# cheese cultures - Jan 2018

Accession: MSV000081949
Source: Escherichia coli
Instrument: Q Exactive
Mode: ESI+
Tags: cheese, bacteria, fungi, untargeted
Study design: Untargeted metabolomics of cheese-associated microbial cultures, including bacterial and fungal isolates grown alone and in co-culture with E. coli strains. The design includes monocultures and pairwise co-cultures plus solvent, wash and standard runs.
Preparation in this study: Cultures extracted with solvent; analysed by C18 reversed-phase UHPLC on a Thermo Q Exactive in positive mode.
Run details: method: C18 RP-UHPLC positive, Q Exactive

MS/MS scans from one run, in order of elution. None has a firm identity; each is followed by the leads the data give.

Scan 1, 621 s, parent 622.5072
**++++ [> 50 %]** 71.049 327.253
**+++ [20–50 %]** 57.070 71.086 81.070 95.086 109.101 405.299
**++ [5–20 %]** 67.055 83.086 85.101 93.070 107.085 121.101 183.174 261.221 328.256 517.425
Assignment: Ion formula probably C37H68NO6+.
Peaks:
- 57.070 = C4H9+
- 67.055 = C5H7+
- 71.049 = C4H7O+
- 71.086 = C5H11+
- 81.070 = C6H9+
- 83.086 = C6H11+
- 85.101 = C6H13+
- 93.070 = C7H9+
- 95.086 = C7H11+
- 107.085 = C8H11+
- 109.101 = C8H13+
- 121.101 = C9H13+
- 183.174 = C12H23O+
- 261.221 = C18H29O+
- 327.253 = C19H35O4+
- 405.299 = C25H41O4+
- 517.425 = C33H57O4+ loss of C4H11NO2

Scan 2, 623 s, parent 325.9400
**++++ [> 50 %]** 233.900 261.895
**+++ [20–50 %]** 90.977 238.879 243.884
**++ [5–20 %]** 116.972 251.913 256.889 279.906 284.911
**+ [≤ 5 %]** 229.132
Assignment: Reads as inorganic or metal-containing ion. (p = 0.80)

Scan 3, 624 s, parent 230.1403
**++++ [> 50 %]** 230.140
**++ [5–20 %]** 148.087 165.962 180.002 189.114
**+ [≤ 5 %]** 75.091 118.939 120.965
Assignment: The ion is C12H16N5+. A better scan would help confirm this. (p = 0.92).
Peaks:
- 75.091 = C3H11N2+ loss of C9H5N3
- 148.087 = C8H10N3+ loss of C4H6N2
- 189.114 = C10H13N4+ loss of C2H3N
- 230.140 = precursor

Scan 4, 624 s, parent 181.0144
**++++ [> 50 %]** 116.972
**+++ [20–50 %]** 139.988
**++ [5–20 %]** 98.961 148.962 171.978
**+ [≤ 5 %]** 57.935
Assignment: Reads as inorganic or metal-containing ion. (p = 0.80)

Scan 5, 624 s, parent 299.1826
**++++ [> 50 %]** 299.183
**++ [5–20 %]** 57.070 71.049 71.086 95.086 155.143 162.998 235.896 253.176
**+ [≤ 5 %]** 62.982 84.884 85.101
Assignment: Formula candidates: C14H28NaO5+, score 0.16. Losses from the precursor: CH2O2 to 253.176. Fragments with one fitting formula: 155.143 C10H19O+, 95.086 C7H11+, 85.101 C6H13+, 71.086 C5H11+, 71.049 C4H7O+, 57.070 C4H9+.

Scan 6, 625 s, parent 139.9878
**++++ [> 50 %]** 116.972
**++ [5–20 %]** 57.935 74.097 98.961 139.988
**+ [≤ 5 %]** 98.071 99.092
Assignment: Likely nickel adduct ion: NiC4H6N2+. (p = 0.60)

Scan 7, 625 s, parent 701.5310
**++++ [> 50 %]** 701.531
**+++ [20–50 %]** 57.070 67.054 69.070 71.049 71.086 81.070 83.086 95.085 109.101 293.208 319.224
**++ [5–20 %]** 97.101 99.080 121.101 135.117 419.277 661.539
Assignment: Formula candidates: C38H73N2O9+, score 0.17. Fragments with one fitting formula: 135.117 C10H15+, 121.101 C9H13+, 109.101 C8H13+, 99.080 C6H11O+, 97.101 C7H13+, 95.085 C7H11+, 83.086 C6H11+, 81.070 C6H9+, 71.086 C5H11+, 71.049 C4H7O+, 69.070 C5H9+, 67.054 C5H7+, 57.070 C4H9+.

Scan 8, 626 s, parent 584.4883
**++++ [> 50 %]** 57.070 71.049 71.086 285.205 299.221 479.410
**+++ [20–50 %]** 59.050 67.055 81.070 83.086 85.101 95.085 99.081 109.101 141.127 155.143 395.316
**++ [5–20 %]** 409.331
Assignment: Ion formula probably C34H66NO6+.
Peaks:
- 57.070 = C4H9+
- 59.050 = C3H7O+
- 67.055 = C5H7+
- 71.049 = C4H7O+
- 71.086 = C5H11+
- 81.070 = C6H9+
- 83.086 = C6H11+
- 85.101 = C6H13+
- 95.085 = C7H11+
- 99.081 = C6H11O+
- 109.101 = C8H13+
- 141.127 = C9H17O+
- 155.143 = C10H19O+
- 285.205 = C16H29O4+
- 299.221 = C17H31O4+
- 395.316 = C24H43O4+ loss of C10H23NO2
- 409.331 = C25H45O4+ loss of C9H21NO2
- 479.410 = C30H55O4+ loss of C4H11NO2

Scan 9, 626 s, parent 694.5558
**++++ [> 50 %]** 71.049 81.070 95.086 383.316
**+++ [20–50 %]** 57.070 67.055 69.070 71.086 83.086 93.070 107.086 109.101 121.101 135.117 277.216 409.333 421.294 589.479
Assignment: Fragments with one fitting formula: 135.117 C10H15+, 121.101 C9H13+, 109.101 C8H13+, 107.086 C8H11+, 95.086 C7H11+, 93.070 C7H9+, 83.086 C6H11+, 81.070 C6H9+, 71.086 C5H11+, 71.049 C4H7O+, 69.070 C5H9+, 67.055 C5H7+, 57.070 C4H9+.

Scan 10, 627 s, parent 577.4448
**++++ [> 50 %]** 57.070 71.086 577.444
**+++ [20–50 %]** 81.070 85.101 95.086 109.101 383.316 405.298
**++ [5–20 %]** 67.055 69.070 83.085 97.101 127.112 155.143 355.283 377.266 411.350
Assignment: Ion formula probably C33H62NaO6+.
Peaks:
- 57.070 = C4H9+
- 67.055 = C5H7+
- 69.070 = C5H9+
- 71.086 = C5H11+
- 81.070 = C6H9+
- 83.085 = C6H11+
- 85.101 = C6H13+
- 95.086 = C7H11+
- 97.101 = C7H13+
- 109.101 = C8H13+
- 127.112 = C8H15O+
- 155.143 = C10H19O+
- 377.266 = C21H38NaO4+
- 383.316 = C23H43O4+ loss of C10H19NaO2
- 405.298 = C23H42NaO4+ loss of C10H20O2
- 577.444 = precursor

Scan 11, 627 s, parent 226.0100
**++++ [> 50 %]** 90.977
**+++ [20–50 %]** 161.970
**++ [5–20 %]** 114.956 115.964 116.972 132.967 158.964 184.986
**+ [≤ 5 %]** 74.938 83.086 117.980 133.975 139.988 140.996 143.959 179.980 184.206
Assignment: Reads as inorganic or metal-containing ion. (p = 0.80)

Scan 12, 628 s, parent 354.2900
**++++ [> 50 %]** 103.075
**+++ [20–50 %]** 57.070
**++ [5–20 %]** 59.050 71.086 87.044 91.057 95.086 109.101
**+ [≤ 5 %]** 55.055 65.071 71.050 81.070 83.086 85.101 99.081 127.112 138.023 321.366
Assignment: Fragments with one fitting formula: 109.101 C8H13+, 103.075 C5H11O2+, 95.086 C7H11+, 87.044 C4H7O2+, 71.086 C5H11+, 59.050 C3H7O+, 57.070 C4H9+.

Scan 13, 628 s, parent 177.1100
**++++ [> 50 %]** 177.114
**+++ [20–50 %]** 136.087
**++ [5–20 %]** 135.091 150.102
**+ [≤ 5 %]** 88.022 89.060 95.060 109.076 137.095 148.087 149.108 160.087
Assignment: Fragments with one fitting formula: 109.076 C6H9N2+, 95.060 C5H7N2+.

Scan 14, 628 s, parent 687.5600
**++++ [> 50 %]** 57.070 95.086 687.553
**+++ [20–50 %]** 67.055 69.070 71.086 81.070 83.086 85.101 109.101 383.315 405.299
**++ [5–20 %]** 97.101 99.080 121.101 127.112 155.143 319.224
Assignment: Fragments with one fitting formula: 155.143 C10H19O+, 127.112 C8H15O+, 121.101 C9H13+, 109.101 C8H13+, 99.080 C6H11O+, 97.101 C7H13+, 95.086 C7H11+, 85.101 C6H13+, 83.086 C6H11+, 81.070 C6H9+, 71.086 C5H11+, 69.070 C5H9+, 67.055 C5H7+, 57.070 C4H9+.

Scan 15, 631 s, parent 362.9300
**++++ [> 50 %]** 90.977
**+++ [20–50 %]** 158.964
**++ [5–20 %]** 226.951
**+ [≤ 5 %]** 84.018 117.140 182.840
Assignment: Likely salt cluster ion: C2H9O10SNa6+. (p = 0.97)

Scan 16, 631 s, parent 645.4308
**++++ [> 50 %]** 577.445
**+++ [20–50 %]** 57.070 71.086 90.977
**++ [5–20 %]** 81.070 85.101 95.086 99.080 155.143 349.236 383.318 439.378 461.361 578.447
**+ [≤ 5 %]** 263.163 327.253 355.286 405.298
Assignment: Fragments with one fitting formula: 155.143 C10H19O+, 99.080 C6H11O+, 95.086 C7H11+, 85.101 C6H13+, 81.070 C6H9+, 71.086 C5H11+, 57.070 C4H9+.

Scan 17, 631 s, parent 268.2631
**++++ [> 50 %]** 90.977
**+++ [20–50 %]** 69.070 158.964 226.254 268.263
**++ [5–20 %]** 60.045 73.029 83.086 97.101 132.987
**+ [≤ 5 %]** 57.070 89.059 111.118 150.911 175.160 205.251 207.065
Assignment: Ion formula probably C17H34NO+. This spectrum alone may not be enough to confirm it. Much of the strong signal is not assigned to this ion.

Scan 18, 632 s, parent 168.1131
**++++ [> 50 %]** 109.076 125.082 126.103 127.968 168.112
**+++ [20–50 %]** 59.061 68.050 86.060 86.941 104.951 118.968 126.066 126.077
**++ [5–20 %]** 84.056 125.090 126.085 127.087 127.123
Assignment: The ion is C8H14N3O+. Another ion of the same compound would help confirm this.

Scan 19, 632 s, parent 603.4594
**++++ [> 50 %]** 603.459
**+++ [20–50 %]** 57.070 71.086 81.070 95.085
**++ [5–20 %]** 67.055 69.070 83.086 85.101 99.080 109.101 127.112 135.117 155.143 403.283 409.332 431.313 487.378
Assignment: C35H64NaO6+; most likely C35H64O6 as [M+Na]+. No structure assigned. (p = 0.97).
Peaks:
- 57.070 = C4H9+
- 67.055 = C5H7+
- 69.070 = C5H9+
- 71.086 = C5H11+
- 81.070 = C6H9+
- 83.086 = C6H11+
- 85.101 = C6H13+
- 95.085 = C7H11+
- 99.080 = C6H11O+
- 109.101 = C8H13+
- 127.112 = C8H15O+
- 135.117 = C10H15+
- 155.143 = C10H19O+
- 403.283 = C23H40NaO4+
- 409.332 = C25H45O4+ loss of C10H19NaO2
- 431.313 = C25H44NaO4+ loss of C10H20O2
- 487.378 = C29H52NaO4+ loss of C6H12O2
- 603.459 = precursor

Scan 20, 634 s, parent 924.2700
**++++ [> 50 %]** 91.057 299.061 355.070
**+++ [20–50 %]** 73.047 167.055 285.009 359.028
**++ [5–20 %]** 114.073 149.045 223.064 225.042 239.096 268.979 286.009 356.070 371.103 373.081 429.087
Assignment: Reads as siloxane background ion. (p = 0.95)

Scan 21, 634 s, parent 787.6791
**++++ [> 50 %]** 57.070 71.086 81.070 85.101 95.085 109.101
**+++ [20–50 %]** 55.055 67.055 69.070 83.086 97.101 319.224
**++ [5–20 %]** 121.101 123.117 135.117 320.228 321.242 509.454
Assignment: Fragments with one fitting formula: 135.117 C10H15+, 123.117 C9H15+, 121.101 C9H13+, 109.101 C8H13+, 97.101 C7H13+, 95.085 C7H11+, 85.101 C6H13+, 83.086 C6H11+, 81.070 C6H9+, 71.086 C5H11+, 69.070 C5H9+, 67.055 C5H7+, 57.070 C4H9+, 55.055 C4H7+.

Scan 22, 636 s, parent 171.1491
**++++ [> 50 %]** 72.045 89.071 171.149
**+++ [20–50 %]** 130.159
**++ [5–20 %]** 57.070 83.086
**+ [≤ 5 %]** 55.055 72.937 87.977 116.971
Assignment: [M+H]+ of C9H18N2O; best candidate, uncertain: 3-Cyclohexyl-1,1-dimethylurea, CN(C)C(=O)NC1CCCCC1. (p = 0.54).
Peaks:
- 57.070 = C4H9+ loss of C5H10N2O
- 72.045 = C3H6NO+ loss of C6H13N
- 83.086 = C6H11+ loss of C3H8N2O
- 89.071 = C3H9N2O+ loss of C6H10
- 171.149 = precursor
Candidates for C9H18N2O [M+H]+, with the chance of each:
- 0.54 3-Cyclohexyl-1,1-dimethylurea, CN(C)C(=O)NC1CCCCC1
- 0.46 not listed

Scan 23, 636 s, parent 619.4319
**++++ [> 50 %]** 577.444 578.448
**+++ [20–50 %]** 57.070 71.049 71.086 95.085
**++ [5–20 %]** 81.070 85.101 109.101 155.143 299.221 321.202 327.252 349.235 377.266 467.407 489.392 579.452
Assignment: Ion formula probably C35H64KO6+. Another ion of the same compound would help confirm this.

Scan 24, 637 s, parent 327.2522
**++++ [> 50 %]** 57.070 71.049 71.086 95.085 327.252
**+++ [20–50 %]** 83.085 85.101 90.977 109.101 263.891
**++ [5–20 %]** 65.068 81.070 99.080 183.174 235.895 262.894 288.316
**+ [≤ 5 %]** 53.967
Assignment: Ion formula probably C19H35O4+.
Peaks:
- 57.070 = C4H9+
- 71.049 = C4H7O+
- 71.086 = C5H11+
- 81.070 = C6H9+
- 83.085 = C6H11+
- 85.101 = C6H13+
- 95.085 = C7H11+
- 99.080 = C6H11O+
- 109.101 = C8H13+
- 183.174 = C12H23O+ loss of C7H12O3
- 327.252 = precursor

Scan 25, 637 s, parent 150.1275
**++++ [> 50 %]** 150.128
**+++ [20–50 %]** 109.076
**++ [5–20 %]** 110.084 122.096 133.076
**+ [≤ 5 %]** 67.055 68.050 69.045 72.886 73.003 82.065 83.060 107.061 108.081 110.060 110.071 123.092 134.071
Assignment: The ion is C10H16N+.
